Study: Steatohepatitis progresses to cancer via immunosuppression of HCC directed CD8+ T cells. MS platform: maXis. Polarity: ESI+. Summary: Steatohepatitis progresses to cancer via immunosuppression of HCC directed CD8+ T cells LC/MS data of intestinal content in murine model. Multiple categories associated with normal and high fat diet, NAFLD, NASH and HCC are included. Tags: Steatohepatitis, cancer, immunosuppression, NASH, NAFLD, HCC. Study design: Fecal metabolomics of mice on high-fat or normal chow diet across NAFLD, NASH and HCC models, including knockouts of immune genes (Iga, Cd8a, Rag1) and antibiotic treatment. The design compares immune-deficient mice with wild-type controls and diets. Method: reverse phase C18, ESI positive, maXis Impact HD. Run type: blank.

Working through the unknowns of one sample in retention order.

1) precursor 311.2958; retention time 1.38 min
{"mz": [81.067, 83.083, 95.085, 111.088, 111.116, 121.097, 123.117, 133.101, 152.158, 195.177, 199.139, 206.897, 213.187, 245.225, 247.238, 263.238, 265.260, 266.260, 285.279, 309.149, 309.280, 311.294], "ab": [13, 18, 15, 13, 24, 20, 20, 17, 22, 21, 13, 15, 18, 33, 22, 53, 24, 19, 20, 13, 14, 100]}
Tentatively the lipid FA 18:1 ethyl ester (C20H38O2, [M+H]+).

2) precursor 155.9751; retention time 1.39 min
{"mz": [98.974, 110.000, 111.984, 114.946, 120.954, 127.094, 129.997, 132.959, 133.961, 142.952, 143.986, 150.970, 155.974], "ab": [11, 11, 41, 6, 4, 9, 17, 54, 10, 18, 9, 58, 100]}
Reads as inorganic or metal-containing ion.

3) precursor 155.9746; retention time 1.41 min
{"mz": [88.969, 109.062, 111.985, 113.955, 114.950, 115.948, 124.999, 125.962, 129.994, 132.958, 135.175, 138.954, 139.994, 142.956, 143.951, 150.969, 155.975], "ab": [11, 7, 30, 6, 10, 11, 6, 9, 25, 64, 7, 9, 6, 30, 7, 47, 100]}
Reads as inorganic or metal-containing ion.

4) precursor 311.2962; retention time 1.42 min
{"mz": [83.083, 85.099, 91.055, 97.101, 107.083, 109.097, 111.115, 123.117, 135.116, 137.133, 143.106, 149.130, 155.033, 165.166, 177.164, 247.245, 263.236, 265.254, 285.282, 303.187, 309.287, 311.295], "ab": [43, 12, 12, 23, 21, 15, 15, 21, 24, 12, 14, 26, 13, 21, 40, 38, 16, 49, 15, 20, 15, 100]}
Likely formula C20H38O2 ([M+H]+, ion C20H39O2+).

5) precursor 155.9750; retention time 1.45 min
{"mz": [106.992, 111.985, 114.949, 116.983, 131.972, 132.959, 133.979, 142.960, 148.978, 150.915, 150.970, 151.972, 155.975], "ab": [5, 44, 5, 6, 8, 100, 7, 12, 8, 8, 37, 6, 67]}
Reads as inorganic or metal-containing ion.

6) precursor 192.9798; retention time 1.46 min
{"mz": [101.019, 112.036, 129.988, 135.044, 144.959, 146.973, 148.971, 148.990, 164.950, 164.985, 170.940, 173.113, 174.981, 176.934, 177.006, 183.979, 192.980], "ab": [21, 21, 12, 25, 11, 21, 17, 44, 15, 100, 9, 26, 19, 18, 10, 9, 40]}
Neutral losses: CO to 164.985, CO2 to 148.990, CH2O2 to 146.973. Tentative formulas, best first: C5H5O6S+ 0.08. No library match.

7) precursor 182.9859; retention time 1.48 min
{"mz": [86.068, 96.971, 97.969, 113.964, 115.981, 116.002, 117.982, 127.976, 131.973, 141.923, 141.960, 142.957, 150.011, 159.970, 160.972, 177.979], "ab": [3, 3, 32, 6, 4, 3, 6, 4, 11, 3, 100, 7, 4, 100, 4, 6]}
Reads as inorganic or metal-containing ion.

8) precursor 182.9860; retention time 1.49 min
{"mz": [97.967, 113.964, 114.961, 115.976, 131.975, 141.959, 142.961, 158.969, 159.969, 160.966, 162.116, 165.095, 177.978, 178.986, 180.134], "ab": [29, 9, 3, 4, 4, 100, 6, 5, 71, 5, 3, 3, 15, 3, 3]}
Reads as inorganic or metal-containing ion.

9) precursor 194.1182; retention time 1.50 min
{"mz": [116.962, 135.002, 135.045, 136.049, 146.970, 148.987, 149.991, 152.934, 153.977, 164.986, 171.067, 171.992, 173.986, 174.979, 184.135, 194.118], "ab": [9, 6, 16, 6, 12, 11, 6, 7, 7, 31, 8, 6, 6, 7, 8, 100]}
Tentative composition C11H16NO2+. This scan alone may not settle the call.

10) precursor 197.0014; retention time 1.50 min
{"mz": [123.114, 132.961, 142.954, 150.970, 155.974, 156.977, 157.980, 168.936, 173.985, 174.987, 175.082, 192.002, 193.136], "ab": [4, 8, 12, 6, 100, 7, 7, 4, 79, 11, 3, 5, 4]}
Reads as inorganic or metal-containing ion.

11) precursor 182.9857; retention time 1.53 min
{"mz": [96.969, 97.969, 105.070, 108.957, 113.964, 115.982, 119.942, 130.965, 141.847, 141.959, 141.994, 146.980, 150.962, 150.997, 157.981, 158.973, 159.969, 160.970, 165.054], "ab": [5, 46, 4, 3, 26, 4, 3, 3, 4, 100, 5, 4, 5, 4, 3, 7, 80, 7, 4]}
Reads as inorganic or metal-containing ion.

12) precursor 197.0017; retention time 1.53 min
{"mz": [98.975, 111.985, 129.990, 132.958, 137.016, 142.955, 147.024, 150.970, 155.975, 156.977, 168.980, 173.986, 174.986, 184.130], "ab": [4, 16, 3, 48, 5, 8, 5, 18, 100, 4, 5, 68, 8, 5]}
Reads as inorganic or metal-containing ion.

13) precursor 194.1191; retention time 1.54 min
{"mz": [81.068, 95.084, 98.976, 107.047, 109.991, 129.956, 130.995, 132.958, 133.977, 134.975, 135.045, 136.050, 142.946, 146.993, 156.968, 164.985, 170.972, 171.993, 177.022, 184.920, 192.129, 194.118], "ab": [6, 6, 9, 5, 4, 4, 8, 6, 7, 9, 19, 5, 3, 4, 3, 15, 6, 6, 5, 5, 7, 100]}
Tentative composition C11H16NO2+. This scan alone may not settle the call.

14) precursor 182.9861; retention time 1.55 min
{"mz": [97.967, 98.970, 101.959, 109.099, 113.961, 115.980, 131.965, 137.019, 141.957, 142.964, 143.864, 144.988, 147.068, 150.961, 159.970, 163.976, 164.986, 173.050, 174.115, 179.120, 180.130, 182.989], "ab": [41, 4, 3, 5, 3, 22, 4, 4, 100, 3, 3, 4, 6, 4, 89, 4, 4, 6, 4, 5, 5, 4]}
Reads as inorganic or metal-containing ion.

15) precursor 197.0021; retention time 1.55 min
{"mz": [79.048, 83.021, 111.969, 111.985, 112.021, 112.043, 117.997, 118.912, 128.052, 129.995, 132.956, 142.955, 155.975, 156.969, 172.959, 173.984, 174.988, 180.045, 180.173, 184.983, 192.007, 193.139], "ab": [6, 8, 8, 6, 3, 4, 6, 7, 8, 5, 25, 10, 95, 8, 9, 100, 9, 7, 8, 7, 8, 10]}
Reads as inorganic or metal-containing ion.

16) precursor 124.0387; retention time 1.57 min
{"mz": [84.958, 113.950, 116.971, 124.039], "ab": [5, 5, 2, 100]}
Ion formula C6H6NO2+; adduct and structure open. This scan alone may not settle the call.

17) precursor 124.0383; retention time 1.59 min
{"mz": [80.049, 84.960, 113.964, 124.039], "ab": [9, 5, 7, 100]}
Likely formula C6H5NO2 ([M+H]+, ion C6H6NO2+).

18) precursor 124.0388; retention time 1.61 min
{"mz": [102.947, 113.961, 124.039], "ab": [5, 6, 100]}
Ion formula C6H6NO2+; adduct and structure open. This scan alone may not settle the call.

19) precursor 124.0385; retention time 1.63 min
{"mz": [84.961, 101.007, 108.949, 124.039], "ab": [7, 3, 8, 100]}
Ion formula C6H6NO2+; adduct and structure open. This scan alone may not settle the call.

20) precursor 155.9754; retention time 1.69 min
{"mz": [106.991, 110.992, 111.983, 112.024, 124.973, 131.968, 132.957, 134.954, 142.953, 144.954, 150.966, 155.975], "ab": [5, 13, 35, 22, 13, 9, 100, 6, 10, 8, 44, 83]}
Reads as inorganic or metal-containing ion.

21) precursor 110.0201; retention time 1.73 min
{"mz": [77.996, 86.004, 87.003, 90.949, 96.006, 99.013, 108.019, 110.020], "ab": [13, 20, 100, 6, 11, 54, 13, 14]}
Reads as magnesium adduct ion (MgC2H7O2Na+). This scan alone may not settle the call.

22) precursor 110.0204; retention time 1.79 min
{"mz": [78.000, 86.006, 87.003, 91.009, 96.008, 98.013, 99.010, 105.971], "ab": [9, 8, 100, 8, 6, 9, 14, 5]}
Reads as magnesium adduct ion (MgC2H7O2Na+). This scan alone may not settle the call.
